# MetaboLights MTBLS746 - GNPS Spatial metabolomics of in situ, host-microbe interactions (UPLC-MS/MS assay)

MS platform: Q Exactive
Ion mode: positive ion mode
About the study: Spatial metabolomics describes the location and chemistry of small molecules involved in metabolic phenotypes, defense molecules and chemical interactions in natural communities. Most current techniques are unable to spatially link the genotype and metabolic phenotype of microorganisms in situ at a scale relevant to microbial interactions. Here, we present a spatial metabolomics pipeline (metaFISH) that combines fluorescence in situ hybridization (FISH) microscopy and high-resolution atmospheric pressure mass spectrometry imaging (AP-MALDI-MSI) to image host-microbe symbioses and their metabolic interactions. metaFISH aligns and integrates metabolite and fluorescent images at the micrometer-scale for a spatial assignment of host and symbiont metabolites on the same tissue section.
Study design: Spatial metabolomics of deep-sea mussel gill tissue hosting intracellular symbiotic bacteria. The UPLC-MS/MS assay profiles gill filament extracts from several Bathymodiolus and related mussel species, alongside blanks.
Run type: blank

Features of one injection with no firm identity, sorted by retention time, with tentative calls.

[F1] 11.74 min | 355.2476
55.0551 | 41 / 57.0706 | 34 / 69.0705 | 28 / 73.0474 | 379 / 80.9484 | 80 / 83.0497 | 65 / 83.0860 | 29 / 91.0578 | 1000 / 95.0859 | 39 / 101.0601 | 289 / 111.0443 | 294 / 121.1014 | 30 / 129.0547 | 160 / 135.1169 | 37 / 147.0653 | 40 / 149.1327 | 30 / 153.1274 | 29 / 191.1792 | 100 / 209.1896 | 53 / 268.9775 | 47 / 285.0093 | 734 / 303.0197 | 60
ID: Likely siloxane background ion.

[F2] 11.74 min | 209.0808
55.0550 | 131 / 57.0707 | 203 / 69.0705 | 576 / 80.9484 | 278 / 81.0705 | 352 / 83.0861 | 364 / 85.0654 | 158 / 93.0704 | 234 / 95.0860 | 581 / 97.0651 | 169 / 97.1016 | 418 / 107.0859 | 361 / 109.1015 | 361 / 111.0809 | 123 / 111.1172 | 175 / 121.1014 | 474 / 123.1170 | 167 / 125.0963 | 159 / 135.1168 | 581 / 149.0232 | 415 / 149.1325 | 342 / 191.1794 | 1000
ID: Likely formula C11H12O4 ([M+H]+, ion C11H13O4+).
Assigned peaks: 149.0232 C8H5O3+ (C3H8O lost); 125.0963 C8H13O+ (C3O3 lost); 121.1014 C9H13+ (C2O4 lost); 111.0809 C7H11O+ (C4H2O3 lost); 109.1015 C8H13+ (C3O4 lost); 107.0859 C8H11+ (C3H2O4 lost); 97.0651 C6H9O+ (C5H4O3 lost); 95.0860 C7H11+ (C4H2O4 lost); 93.0704 C7H9+ (C4H4O4 lost); 85.0654 C5H9O+ (C6H4O3 lost); 81.0705 C6H9+ (C5H4O4 lost); 69.0705 C5H9+ (C6H4O4 lost); 57.0707 C4H9+ (C7H4O4 lost); 55.0550 C4H7+ (C7H6O4 lost)

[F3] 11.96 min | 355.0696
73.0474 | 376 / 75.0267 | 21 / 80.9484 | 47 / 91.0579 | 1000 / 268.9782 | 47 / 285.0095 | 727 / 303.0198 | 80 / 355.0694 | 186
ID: Likely siloxane background ion.

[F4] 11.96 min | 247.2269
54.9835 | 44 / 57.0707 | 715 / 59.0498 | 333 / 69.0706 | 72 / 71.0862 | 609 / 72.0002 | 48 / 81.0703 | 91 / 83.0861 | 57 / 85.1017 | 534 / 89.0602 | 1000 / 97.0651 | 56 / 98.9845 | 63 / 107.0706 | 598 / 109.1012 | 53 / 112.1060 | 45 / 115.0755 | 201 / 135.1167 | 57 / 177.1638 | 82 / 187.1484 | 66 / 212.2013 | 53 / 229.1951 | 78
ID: Tentatively 2-(2-decoxyethoxy)ethanol, CCCCCCCCCCOCCOCCO or a related isomer (C14H30O3, [M+H]+). Likely class: Organooxygen compounds.
Structure candidates for C14H30O3 [M+H]+, most likely first: 2-(2-decoxyethoxy)ethanol, CCCCCCCCCCOCCOCCO (67%); not listed (33%)
Assigned peaks: 177.1638 C13H21+ (CH10O3 lost); 135.1167 C10H15+ (C4H16O3 lost); 115.0755 C6H11O2+ (C8H20O lost); 109.1012 C8H13+ (C6H18O3 lost); 107.0706 C4H11O3+ (C10H20 lost); 97.0651 C6H9O+ (C8H22O2 lost); 85.1017 C6H13+ (C8H18O3 lost); 83.0861 C6H11+ (C8H20O3 lost); 81.0703 C6H9+ (C8H22O3 lost); 71.0862 C5H11+ (C9H20O3 lost); 69.0706 C5H9+ (C9H22O3 lost); 59.0498 C3H7O+ (C11H24O2 lost); 57.0707 C4H9+ (C10H22O3 lost)

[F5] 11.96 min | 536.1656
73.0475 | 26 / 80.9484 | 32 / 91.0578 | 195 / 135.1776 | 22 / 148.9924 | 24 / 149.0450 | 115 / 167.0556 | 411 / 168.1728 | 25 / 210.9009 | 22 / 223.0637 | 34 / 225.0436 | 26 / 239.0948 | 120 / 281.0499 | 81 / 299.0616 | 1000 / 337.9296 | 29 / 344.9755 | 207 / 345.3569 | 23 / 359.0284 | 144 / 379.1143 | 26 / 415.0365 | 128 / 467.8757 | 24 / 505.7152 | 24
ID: Likely siloxane background ion.

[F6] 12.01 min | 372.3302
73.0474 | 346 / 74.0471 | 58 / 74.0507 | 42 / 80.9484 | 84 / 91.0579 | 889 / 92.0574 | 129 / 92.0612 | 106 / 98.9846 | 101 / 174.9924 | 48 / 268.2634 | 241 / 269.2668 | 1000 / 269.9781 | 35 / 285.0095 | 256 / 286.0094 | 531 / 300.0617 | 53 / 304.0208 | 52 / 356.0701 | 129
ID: Ion formula C21H43N2O3+; adduct and structure open. What was isolated is the M+1 isotope of that ion.

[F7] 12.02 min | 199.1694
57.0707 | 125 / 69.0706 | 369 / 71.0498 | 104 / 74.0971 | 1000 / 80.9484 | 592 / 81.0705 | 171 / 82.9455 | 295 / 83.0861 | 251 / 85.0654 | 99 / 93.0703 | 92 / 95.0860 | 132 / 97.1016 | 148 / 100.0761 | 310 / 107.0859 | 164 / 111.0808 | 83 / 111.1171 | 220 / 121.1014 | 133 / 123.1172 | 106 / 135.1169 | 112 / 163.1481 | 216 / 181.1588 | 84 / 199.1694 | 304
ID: Likely formula C12H22O2 ([M+H]+, ion C12H23O2+).
Assigned peaks: 199.1694 precursor; 181.1588 C12H21O+ (H2O lost); 163.1481 C12H19+ (2 H2O lost); 135.1169 C10H15+ (C2H8O2 lost); 123.1172 C9H15+ (C3H8O2 lost); 121.1014 C9H13+ (C3H10O2 lost); 111.1171 C8H15+ (C4H8O2 lost); 111.0808 C7H11O+ (C5H12O lost); 107.0859 C8H11+ (C4H12O2 lost); 97.1016 C7H13+ (C5H10O2 lost); 95.0860 C7H11+ (C5H12O2 lost); 93.0703 C7H9+ (C5H14O2 lost); 85.0654 C5H9O+ (C7H14O lost); 83.0861 C6H11+ (C6H12O2 lost); 81.0705 C6H9+ (C6H14O2 lost); 71.0498 C4H7O+ (C8H16O lost); 69.0706 C5H9+ (C7H14O2 lost); 57.0707 C4H9+ (C8H14O2 lost)

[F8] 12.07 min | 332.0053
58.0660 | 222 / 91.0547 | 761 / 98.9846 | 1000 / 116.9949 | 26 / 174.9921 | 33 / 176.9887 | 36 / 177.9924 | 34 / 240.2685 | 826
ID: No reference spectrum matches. No formula scored well. Fragments with one fitting formula: 91.0547 C7H7+, 58.0660 C3H8N+.

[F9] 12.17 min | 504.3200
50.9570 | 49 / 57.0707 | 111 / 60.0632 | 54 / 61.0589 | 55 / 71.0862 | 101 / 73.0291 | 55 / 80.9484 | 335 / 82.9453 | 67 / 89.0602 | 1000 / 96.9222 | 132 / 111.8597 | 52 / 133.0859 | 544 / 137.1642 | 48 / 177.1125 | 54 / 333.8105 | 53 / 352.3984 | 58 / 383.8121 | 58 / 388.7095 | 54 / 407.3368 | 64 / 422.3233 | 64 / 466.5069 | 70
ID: Tentatively C12-alkyl-5-ethoxy-sulfate, CCCCCCCCCCCCOCCOCCOCCOCCOCCOS(=O)(=O)O or a related isomer (C22H46O9S, [M+NH4]+). This scan alone may not settle the call.
Structure candidates for C22H46O9S [M+NH4]+, most likely first: C12-alkyl-5-ethoxy-sulfate, CCCCCCCCCCCCOCCOCCOCCOCCOCCOS(=O)(=O)O (69%); not listed (31%)
Assigned peaks: 407.3368 C22H47O6+ (H3NO3S lost); 177.1125 C8H17O4+; 133.0859 C6H13O3+; 89.0602 C4H9O2+; 73.0291 C3H5O2+; 71.0862 C5H11+; 57.0707 C4H9+

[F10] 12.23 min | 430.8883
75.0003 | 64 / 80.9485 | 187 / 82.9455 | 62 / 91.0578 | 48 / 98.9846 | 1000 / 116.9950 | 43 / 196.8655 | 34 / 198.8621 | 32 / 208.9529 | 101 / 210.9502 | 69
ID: Likely inorganic or metal-containing ion.

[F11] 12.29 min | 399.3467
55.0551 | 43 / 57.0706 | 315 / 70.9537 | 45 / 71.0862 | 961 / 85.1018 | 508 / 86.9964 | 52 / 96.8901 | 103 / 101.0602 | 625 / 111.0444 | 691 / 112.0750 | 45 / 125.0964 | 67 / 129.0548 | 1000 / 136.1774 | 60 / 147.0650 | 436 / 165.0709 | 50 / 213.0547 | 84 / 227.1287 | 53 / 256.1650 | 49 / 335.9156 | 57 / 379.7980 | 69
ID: Likely formula C24H46O4 ([M+H]+, ion C24H47O4+). Likely class: Fatty Acyls.
Structure candidates for C24H46O4 [M+H]+, most likely first: bis(7-methyloctyl) hexanedioate, CC(C)CCCCCCOC(=O)CCCCC(=O)OCCCCCCC(C)C (16%); dinonyl hexanedioate, CCCCCCCCCOC(=O)CCCCC(=O)OCCCCCCCCC (3%); not listed (81%)
Assigned peaks: 147.0650 C6H11O4+; 129.0548 C6H9O3+; 125.0964 C8H13O+; 111.0444 C6H7O2+; 101.0602 C5H9O2+; 85.1018 C6H13+; 71.0862 C5H11+; 57.0706 C4H9+; 55.0551 C4H7+

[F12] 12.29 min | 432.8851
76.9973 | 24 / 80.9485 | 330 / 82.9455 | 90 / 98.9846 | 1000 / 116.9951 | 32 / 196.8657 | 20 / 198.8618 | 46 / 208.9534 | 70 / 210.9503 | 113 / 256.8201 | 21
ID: Likely inorganic or metal-containing ion.

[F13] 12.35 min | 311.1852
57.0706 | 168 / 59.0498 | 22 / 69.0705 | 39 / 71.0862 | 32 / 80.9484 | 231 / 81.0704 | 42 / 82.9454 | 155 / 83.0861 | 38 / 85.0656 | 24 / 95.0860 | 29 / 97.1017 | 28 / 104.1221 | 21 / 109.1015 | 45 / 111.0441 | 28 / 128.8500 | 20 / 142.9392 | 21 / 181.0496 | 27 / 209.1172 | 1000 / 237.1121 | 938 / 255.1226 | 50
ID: Likely formula C17H26O5 ([M+H]+, ion C17H27O5+).
Assigned peaks: 255.1226 C13H19O5+ (C4H8 lost); 237.1121 C13H17O4+ (C4H10O lost); 209.1172 C12H17O3+ (C5H10O2 lost); 109.1015 C8H13+; 81.0704 C6H9+; 57.0706 C4H9+

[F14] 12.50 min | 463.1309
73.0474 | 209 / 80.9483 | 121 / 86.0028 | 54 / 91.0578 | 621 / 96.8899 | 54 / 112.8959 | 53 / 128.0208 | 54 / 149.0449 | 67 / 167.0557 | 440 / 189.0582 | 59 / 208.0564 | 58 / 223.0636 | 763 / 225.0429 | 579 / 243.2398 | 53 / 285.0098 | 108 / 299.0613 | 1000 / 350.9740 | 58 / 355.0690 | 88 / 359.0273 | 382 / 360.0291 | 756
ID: Best ion formula, uncertain: C23H22F3N2O3S+.
Assigned peaks: 355.0690 C19H10F3N2O2+ (C4H12OS lost); 299.0613 C16H13NO3S+•; 189.0582 C8H13O3S+; 91.0578 C4H11S+

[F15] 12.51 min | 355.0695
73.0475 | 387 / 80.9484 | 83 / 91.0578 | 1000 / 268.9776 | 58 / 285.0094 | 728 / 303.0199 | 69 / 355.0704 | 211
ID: Likely siloxane background ion.

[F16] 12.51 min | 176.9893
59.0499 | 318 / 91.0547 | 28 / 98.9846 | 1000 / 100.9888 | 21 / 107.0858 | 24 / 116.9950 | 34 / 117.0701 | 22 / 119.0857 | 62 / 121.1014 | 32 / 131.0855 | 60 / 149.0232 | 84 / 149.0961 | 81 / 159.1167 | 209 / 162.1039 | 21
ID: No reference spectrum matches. No formula scored well.

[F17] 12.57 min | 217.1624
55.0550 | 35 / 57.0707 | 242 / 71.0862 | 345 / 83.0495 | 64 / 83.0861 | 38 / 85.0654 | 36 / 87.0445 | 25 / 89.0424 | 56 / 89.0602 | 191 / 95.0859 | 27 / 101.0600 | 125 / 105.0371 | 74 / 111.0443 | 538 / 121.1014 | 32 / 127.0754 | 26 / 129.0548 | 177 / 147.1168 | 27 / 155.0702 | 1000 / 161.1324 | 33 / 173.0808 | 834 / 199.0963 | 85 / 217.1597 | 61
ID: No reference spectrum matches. No formula scored well. Fragments with one fitting formula: 71.0862 C5H11+, 57.0707 C4H9+.

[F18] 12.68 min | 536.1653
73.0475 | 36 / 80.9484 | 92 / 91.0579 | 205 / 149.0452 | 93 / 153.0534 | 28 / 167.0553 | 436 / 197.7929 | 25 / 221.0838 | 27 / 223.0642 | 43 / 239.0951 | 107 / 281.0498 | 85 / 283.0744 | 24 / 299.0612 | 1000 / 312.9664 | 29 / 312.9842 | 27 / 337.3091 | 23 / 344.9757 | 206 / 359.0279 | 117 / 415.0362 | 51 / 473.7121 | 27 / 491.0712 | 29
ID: Likely siloxane background ion.

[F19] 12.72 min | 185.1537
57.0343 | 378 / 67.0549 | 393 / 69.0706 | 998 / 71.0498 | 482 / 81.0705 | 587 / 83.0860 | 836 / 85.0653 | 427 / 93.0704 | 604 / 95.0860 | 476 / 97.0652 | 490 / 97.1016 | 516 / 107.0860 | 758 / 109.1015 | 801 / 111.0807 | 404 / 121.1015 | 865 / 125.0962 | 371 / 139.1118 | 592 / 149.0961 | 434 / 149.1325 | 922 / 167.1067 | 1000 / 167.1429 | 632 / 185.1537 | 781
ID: Ion formula C11H21O2+; adduct and structure open.
Assigned peaks: 185.1537 precursor; 167.1429 C11H19O+ (H2O lost); 149.1325 C11H17+ (2 H2O lost); 139.1118 C9H15O+ (C2H6O lost); 125.0962 C8H13O+ (C3H8O lost); 121.1015 C9H13+ (C2H8O2 lost); 111.0807 C7H11O+ (C4H10O lost); 109.1015 C8H13+ (C3H8O2 lost); 107.0860 C8H11+ (C3H10O2 lost); 97.1016 C7H13+ (C4H8O2 lost); 97.0652 C6H9O+ (C5H12O lost); 95.0860 C7H11+ (C4H10O2 lost); 93.0704 C7H9+ (C4H12O2 lost); 85.0653 C5H9O+ (C6H12O lost); 83.0860 C6H11+ (C5H10O2 lost); 81.0705 C6H9+ (C5H12O2 lost); 71.0498 C4H7O+ (C7H14O lost); 69.0706 C5H9+ (C6H12O2 lost); 67.0549 C5H7+ (C6H14O2 lost); 57.0343 C3H5O+ (C8H16O lost)

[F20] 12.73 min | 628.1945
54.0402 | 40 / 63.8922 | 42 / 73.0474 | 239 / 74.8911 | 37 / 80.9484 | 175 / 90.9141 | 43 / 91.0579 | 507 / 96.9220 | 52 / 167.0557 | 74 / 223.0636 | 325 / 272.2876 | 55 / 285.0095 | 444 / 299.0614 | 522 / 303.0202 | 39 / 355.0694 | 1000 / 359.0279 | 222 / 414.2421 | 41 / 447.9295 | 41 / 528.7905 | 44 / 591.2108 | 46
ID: Likely siloxane background ion.

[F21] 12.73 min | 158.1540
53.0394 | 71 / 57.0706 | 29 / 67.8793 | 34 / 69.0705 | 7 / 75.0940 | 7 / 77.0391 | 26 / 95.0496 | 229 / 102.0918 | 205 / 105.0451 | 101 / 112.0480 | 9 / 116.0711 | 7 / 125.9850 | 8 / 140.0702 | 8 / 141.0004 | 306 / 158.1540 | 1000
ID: Likely formula C9H19NO ([M+H]+, ion C9H20NO+).

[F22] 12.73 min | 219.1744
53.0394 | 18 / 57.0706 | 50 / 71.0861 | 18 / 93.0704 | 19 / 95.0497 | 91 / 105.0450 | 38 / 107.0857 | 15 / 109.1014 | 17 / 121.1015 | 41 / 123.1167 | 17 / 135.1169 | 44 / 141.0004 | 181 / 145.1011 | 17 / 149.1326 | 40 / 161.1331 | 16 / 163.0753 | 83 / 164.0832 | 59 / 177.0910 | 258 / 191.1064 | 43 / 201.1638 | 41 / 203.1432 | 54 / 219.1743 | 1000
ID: Ion formula C15H23O+; adduct and structure open.
